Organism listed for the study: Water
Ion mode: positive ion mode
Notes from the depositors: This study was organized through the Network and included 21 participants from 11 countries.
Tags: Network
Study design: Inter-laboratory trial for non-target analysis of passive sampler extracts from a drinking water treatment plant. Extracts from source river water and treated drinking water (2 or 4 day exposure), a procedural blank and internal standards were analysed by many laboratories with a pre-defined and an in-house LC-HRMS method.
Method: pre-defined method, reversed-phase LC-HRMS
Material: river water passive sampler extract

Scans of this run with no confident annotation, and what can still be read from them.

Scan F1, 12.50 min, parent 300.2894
m=55.0552 h=2.3 / m=57.0708 h=10.7 "C4H9+" / m=62.0609 h=100.0 "C2H8NO+" / m=67.0550 h=2.9 / m=69.0707 h=2.2 / m=71.0863 h=5.4 "C5H11+" / m=81.0706 h=2.6 / m=85.1016 h=2.5 / m=89.0603 h=3.2 / m=95.0860 h=3.4 / m=282.2783 h=2.2 / m=283.1745 h=2.7 / m=283.2624 h=7.2 / m=300.2896 h=20.6 "C18H38NO2+ precursor"
Result: Likely Palmitoylethanolamide, CCCCCCCCCCCCCCCC(=O)NCCO or a close isomer (C18H37NO2, [M+H]+). Likely class: Organonitrogen compounds. Estimated probability 0.88.
Candidates for C18H37NO2 [M+H]+, with the chance of each: Palmitoylethanolamide, CCCCCCCCCCCCCCCC(=O)NCCO, p=88% | other, p=12%

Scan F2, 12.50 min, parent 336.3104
m=57.0708 h=53.5 "C4H9+" / m=59.0500 h=4.9 "C3H7O+" / m=69.0706 h=3.3 / m=71.0863 h=31.3 "C5H11+" / m=85.1017 h=20.3 "C6H13+" / m=89.0603 h=100.0 / m=90.0636 h=4.1 / m=97.1016 h=2.7 / m=99.1173 h=2.7 / m=107.0705 h=6.5 "C4H11O3+" / m=133.0860 h=26.7 / m=134.0897 h=2.6 / m=151.0965 h=65.9 "C6H15O4+ loss of C12H27N" / m=152.0999 h=3.5 / m=257.2478 h=3.1 / m=319.2838 h=48.4 / m=320.2878 h=10.1
Result: Likely Triethylene Glycol Monododecyl Ether, CCCCCCCCCCCCOCCOCCOCCO or a close isomer (C18H38O4, [M+NH4]+). Estimated probability 0.79.
Candidates for C18H38O4 [M+NH4]+, with the chance of each: Triethylene Glycol Monododecyl Ether, CCCCCCCCCCCCOCCOCCOCCO, p=79% | 2-[2-[2-(10-methylundecoxy)ethoxy]ethoxy]ethanol, CC(C)CCCCCCCCCOCCOCCOCCO, p=3% | other, p=18%

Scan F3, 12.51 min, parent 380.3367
m=55.0551 h=2.1 / m=57.0708 h=44.9 "C4H9+" / m=71.0863 h=33.8 "C5H11+" / m=73.0655 h=4.2 "C4H9O+" / m=85.1018 h=16.0 "C6H13+" / m=89.0602 h=89.6 / m=90.0638 h=2.0 / m=97.1014 h=2.2 / m=107.0706 h=6.0 "C4H11O3+" / m=111.1169 h=2.2 / m=133.0859 h=28.9 / m=151.0964 h=5.2 "C6H15O4+" / m=177.1122 h=5.9 / m=195.1225 h=25.9 "C8H19O5+ loss of C12H27N" / m=363.3102 h=100.0 "C20H43O5+ loss of NH3" / m=364.3139 h=17.4
Result: Likely 3,6,9,12-Tetraoxatetracosan-1-ol, CCCCCCCCCCCCOCCOCCOCCOCCO or a close isomer (C20H42O5, [M+NH4]+). Likely class: Organooxygen compounds. Estimated probability 0.77.
Candidates for C20H42O5 [M+NH4]+, with the chance of each: 3,6,9,12-Tetraoxatetracosan-1-ol, CCCCCCCCCCCCOCCOCCOCCOCCO, p=77% | 2-[2-[2-[2-(9-methylundecoxy)ethoxy]ethoxy]ethoxy]ethanol, CCC(C)CCCCCCCCOCCOCCOCCOCCO, p=3% | 2-[2-[2-[2-(10-methylundecoxy)ethoxy]ethoxy]ethoxy]ethanol, CC(C)CCCCCCCCCOCCOCCOCCOCCO, p=3% | other, p=17%

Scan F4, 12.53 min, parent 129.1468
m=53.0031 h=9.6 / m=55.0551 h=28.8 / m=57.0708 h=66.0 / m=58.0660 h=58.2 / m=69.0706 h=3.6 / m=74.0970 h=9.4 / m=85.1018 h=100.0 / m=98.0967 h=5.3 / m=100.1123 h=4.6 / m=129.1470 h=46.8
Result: No confident formula. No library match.

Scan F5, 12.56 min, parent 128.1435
m=55.0551 h=5.0 "C4H7+ loss of C4H11N" / m=58.0660 h=10.4 "C3H8N+ loss of C5H10" / m=69.0707 h=0.9 "C5H9+ loss of C3H9N" / m=83.0860 h=0.6 "C6H11+ loss of C2H7N" / m=86.0971 h=4.5 "C5H12N+ loss of C3H6" / m=98.0968 h=0.7 "C6H12N+ loss of C2H6" / m=100.1123 h=0.8 "C6H14N+ loss of C2H4" / m=128.1435 h=100.0 "C8H18N+ precursor"
Result: C8H18N+; most likely C8H17N as [M+H]+. No structure assigned. Estimated probability 0.84.
Candidates for C8H17N [M+H]+, with the chance of each: N-ethylhex-2-en-1-amine, CCCC=CCNCC, p=21% | N-Ethyl-hexahydro-1H-azepine, CCN1CCCCCC1, p=5% | N-Ethylcyclohexylamine, CCNC1CCCCC1, p=3% | other, p=71%

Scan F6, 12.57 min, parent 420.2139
m=57.0708 h=59.0 "C4H9+" / m=65.0394 h=5.4 "C5H5+" / m=71.0863 h=100.0 "C5H11+" / m=72.0895 h=6.3 / m=85.1018 h=57.7 "C6H13+" / m=86.0969 h=2.2 / m=89.0603 h=10.1 / m=100.1124 h=8.9 "C6H14N+" / m=121.0287 h=9.8 "C7H5O2+" / m=127.1482 h=18.1 "C9H19+" / m=133.0860 h=6.1 / m=142.1591 h=5.8 "C9H20N+" / m=149.0233 h=94.3 "C8H5O3+" / m=150.0269 h=7.5 / m=167.0350 h=2.9 / m=239.1482 h=12.0 / m=275.1634 h=7.0 / m=293.1741 h=4.8 / m=420.2141 h=85.9 "C24H31NNaO4+ precursor"
Result: Tentatively Diethylamino hydroxybenzoyl hexyl benzoate, CCCCCCOC(=O)c1ccccc1C(=O)c1ccc(N(CC)CC)cc1O (C24H31NO4, [M+Na]+). Likely class: Benzene and substituted derivatives. Another ion of the same compound would help confirm this. Estimated probability 0.54.

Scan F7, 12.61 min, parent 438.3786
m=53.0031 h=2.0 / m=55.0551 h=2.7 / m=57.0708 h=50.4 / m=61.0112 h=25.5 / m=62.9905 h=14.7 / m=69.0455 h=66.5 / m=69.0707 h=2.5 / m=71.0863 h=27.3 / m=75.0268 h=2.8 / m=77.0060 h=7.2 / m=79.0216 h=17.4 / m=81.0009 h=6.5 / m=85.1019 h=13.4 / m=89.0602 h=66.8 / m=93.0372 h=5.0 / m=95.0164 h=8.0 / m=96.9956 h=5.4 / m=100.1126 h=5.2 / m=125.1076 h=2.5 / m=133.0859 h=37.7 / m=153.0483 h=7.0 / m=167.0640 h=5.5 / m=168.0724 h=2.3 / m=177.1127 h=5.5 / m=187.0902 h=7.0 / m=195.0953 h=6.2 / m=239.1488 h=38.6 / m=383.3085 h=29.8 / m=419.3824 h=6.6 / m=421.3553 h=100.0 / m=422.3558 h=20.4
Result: Tentative composition C23H52NO6+.

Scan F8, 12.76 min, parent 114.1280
m=53.0030 h=44.7 / m=55.0550 h=39.6 "C4H7+ loss of C3H9N" / m=56.0505 h=8.5 "C3H6N+ loss of C4H10" / m=56.0584 h=36.4 / m=57.0708 h=10.2 "C4H9+ loss of C3H7N" / m=58.0662 h=7.6 "C3H8N+ loss of C4H8" / m=70.0659 h=83.6 "C4H8N+ loss of C3H8" / m=70.0739 h=15.2 / m=71.0862 h=100.0 "C5H11+ loss of C2H5N" / m=74.0972 h=21.2 "C4H12N+ loss of C3H4" / m=98.0967 h=19.1 "C6H12N+ loss of CH4" / m=98.1048 h=10.4
Result: Tentative composition C7H16N+. Estimated probability 0.67.

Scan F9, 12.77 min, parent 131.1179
m=53.0031 h=8.7 "C3HO+ loss of C3H14N2" / m=57.0707 h=79.7 "C4H9+ loss of C2H6N2O" / m=58.0659 h=17.9 "C3H8N+ loss of C3H7NO" / m=58.0739 h=3.3 / m=72.0814 h=7.5 "C4H10N+ loss of C2H5NO" / m=74.0972 h=6.7 "C4H12N+ loss of C2H3NO" / m=85.1017 h=100.0 / m=86.1050 h=6.5 / m=98.8778 h=3.7 / m=103.0867 h=13.9 "C4H11N2O+ loss of C2H4" / m=117.0000 h=3.2 / m=131.1180 h=15.1 "C6H15N2O+ precursor"
Result: C6H15N2O+; most likely C6H14N2O as [M+H]+. No structure assigned. Estimated probability 0.93.
Candidates for C6H14N2O [M+H]+, with the chance of each: N-butyl-N-ethylnitrous amide, CCCCN(CC)N=O, p=31% | other, p=69%

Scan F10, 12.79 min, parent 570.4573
m=53.0031 h=2.6 / m=55.0552 h=3.8 / m=57.0708 h=45.6 "C4H9+" / m=59.0500 h=7.0 "C3H7O+" / m=59.0611 h=2.6 / m=69.0706 h=4.7 "C5H9+" / m=71.0863 h=29.3 "C5H11+" / m=73.0654 h=6.9 "C4H9O+" / m=83.0861 h=3.0 / m=85.1017 h=17.2 "C6H13+" / m=87.0446 h=6.5 "C4H7O2+" / m=89.0602 h=100.0 "C4H9O2+" / m=90.0636 h=2.5 / m=99.1175 h=3.1 / m=100.1125 h=10.1 / m=107.0705 h=2.4 / m=117.0913 h=3.8 / m=130.0865 h=2.5 / m=133.0859 h=38.7 "C6H13O3+" / m=177.1121 h=8.8 "C8H17O4+" / m=271.2634 h=2.3 / m=371.2276 h=4.6 "C16H35O9+ loss of C13H29N" / m=553.4317 h=28.9 "C29H61O9+ loss of NH3" / m=554.4348 h=7.9 / m=570.4573 h=97.2 "C29H64NO9+ precursor"
Result: [M+NH4]+ of C29H60O9; a weak lead is CCCCCCCCCCCCCOCCOCCOCCOCCOCCOCCOCCOCCO or something close to it. Likely class: Organooxygen compounds. Estimated probability 0.52.
Candidates for C29H60O9 [M+NH4]+, with the chance of each: CCCCCCCCCCCCCOCCOCCOCCOCCOCCOCCOCCOCCO, p=41% | CC(C)CCCCCCCCCCOCCOCCOCCOCCOCCOCCOCCOCCO, p=10% | other, p=49%

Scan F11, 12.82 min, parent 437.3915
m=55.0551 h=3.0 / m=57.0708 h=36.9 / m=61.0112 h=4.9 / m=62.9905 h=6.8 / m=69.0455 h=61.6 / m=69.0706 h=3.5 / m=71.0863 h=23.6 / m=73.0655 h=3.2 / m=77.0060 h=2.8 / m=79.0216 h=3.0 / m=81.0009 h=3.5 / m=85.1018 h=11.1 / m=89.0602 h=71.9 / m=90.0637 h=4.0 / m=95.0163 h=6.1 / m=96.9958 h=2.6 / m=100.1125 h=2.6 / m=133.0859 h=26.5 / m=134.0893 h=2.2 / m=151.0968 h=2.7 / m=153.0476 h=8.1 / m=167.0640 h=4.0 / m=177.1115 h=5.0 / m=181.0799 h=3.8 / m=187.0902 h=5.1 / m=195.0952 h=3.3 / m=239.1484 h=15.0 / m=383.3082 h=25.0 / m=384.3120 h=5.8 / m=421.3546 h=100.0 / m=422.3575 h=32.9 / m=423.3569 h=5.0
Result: Small ions: 133.0859 C6H13O3+, 89.0602 C4H9O2+, 85.1018 C6H13+. Commonly read as 133.0859 (polyethylene glycol unit), 89.0602 (polyethylene glycol unit), though other structures fit. No confident formula. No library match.

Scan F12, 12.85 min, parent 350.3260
m=57.0707 h=37.5 "C4H9+" / m=71.0863 h=24.9 "C5H11+" / m=85.1017 h=13.8 "C6H13+" / m=89.0602 h=100.0 / m=90.0635 h=5.3 / m=107.0706 h=6.7 "C4H11O3+" / m=133.0861 h=23.5 / m=151.0964 h=92.7 "C6H15O4+ loss of C13H29N" / m=152.1000 h=2.7 / m=333.2607 h=2.4 / m=333.2994 h=50.0 / m=334.3035 h=8.9
Result: [M+NH4]+ of C19H40O4; a weak lead is 2-[2-(2-tridecoxyethoxy)ethoxy]ethanol, CCCCCCCCCCCCCOCCOCCOCCO or something close to it. Likely class: Organooxygen compounds. Estimated probability 0.59.
Candidates for C19H40O4 [M+NH4]+, with the chance of each: 2-[2-(2-tridecoxyethoxy)ethoxy]ethanol, CCCCCCCCCCCCCOCCOCCOCCO, p=59% | 2-[2-[2-(11-methyldodecoxy)ethoxy]ethoxy]ethanol, CC(C)CCCCCCCCCCOCCOCCOCCO, p=7% | other, p=34%

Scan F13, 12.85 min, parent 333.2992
m=53.0031 h=2.6 / m=55.0551 h=2.6 / m=57.0707 h=51.0 "C4H9+" / m=58.0741 h=2.7 / m=59.0500 h=6.9 "C3H7O+" / m=67.0550 h=2.7 / m=71.0862 h=32.5 "C5H11+" / m=85.1017 h=20.0 "C6H13+" / m=89.0602 h=100.0 / m=90.0635 h=4.5 / m=91.0547 h=5.5 "C7H7+" / m=99.1172 h=2.9 / m=107.0704 h=6.0 "C4H11O3+" / m=107.0858 h=4.0 "C8H11+" / m=117.0913 h=2.8 / m=133.0858 h=21.6 / m=151.0964 h=53.3 "C6H15O4+ loss of C13H26" / m=152.1000 h=3.7 / m=153.0909 h=7.3 / m=207.1011 h=16.1 / m=275.1643 h=9.3 / m=333.2985 h=3.2 "C19H41O4+ precursor"
Result: [M+H]+ of C19H40O4; a weak lead is 2-[2-(2-tridecoxyethoxy)ethoxy]ethanol, CCCCCCCCCCCCCOCCOCCOCCO or something close to it. Estimated probability 0.63.
Candidates for C19H40O4 [M+H]+, with the chance of each: 2-[2-(2-tridecoxyethoxy)ethoxy]ethanol, CCCCCCCCCCCCCOCCOCCOCCO, p=63% | 2-[2-[2-(11-methyldodecoxy)ethoxy]ethoxy]ethanol, CC(C)CCCCCCCCCCOCCOCCOCCO, p=4% | other, p=33%

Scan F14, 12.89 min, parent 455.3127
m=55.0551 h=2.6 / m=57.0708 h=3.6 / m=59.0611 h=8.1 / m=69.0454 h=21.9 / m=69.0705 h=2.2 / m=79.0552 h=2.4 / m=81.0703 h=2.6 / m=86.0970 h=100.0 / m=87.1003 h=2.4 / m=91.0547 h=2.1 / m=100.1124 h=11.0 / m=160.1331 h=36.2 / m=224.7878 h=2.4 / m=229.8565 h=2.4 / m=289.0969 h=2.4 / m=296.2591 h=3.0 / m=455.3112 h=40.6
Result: Small ions: 160.1331 C8H18NO2+, 100.1124 C6H14N+, 86.0970 C5H12N+. Commonly read as 86.0970 (leucine or isoleucine immonium), though other structures fit. No confident formula. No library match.

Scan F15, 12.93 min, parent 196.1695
m=55.0187 h=17.6 "C3H3O+ loss of C9H19N" / m=55.0551 h=100.0 "C4H7+ loss of C8H15NO" / m=56.0584 h=15.2 / m=57.0707 h=52.0 "C4H9+ loss of C8H13NO" / m=67.0550 h=39.5 "C5H7+ loss of C7H15NO" / m=69.0706 h=70.3 "C5H9+ loss of C7H13NO" / m=70.0739 h=11.1 / m=71.0863 h=8.8 "C5H11+ loss of C7H11NO" / m=74.0970 h=9.9 "C4H12N+ loss of C8H10O" / m=79.0548 h=15.8 "C6H7+ loss of C6H15NO" / m=81.0704 h=39.0 "C6H9+ loss of C6H13NO" / m=82.0658 h=10.1 "C5H8N+ loss of C7H14O" / m=83.0861 h=20.0 "C6H11+ loss of C6H11NO" / m=84.0451 h=12.5 "C4H6NO+ loss of C8H16" / m=84.0815 h=10.7 "C5H10N+ loss of C7H12O" / m=91.0551 h=9.0 "C7H7+ loss of C5H15NO" / m=93.0703 h=14.0 "C7H9+ loss of C5H13NO" / m=95.0495 h=8.6 "C6H7O+ loss of C6H15N" / m=95.0861 h=41.5 "C7H11+ loss of C5H11NO" / m=96.0894 h=29.8 / m=97.1019 h=8.0 "C7H13+ loss of C5H9NO" / m=119.0021 h=8.1 / m=155.9497 h=8.9 / m=156.1747 h=10.8 / m=158.1539 h=11.3 "C9H20NO+ loss of C3H2"
Result: C12H22NO+; most likely C12H21NO as [M+H]+. No structure assigned. Estimated probability 0.72.
Candidates for C12H21NO [M+H]+, with the chance of each: 5-[(E)-oct-1-enyl]pyrrolidin-2-one, CCCCCCC=CC1CCC(=O)N1, p=16% | other, p=84%

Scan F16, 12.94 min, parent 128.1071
m=55.0551 h=39.3 "C4H7+ loss of C3H7NO" / m=58.0660 h=92.1 "C3H8N+ loss of C4H6O" / m=69.0706 h=10.8 "C5H9+ loss of C2H5NO" / m=83.0861 h=5.1 "C6H11+ loss of CH3NO" / m=86.0970 h=41.3 "C5H12N+ loss of C2H2O" / m=98.0966 h=9.2 "C6H12N+ loss of CH2O" / m=100.1124 h=12.6 "C6H14N+ loss of CO" / m=128.1071 h=100.0 "C7H14NO+ precursor"
Result: C7H14NO+; most likely C7H13NO as [M+H]+. No structure assigned. Estimated probability 0.86.
Candidates for C7H13NO [M+H]+, with the chance of each: azepane-1-carbaldehyde, O=CN1CCCCCC1, p=7% | azocan-2-one, O=C1CCCCCCN1, p=3% | other, p=90%
